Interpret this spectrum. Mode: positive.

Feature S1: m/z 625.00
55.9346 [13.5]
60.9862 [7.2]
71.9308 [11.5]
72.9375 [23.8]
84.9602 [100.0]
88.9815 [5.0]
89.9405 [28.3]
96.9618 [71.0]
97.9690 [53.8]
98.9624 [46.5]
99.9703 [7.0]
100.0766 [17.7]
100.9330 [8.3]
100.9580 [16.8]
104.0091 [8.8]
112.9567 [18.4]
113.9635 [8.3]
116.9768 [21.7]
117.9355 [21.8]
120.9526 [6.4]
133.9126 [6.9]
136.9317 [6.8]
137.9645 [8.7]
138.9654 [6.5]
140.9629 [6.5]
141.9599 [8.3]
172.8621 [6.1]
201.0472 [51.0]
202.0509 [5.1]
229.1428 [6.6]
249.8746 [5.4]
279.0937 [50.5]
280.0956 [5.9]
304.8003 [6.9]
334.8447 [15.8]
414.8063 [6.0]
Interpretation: Reads as inorganic or metal-containing ion. RT = 16.8 min

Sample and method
Source given for the study: cover crops
Setting: hydroponic
Material: root exudate
Method: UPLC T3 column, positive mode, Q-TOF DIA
Project: CoverCrop RootExudates LCMS/MS DIA
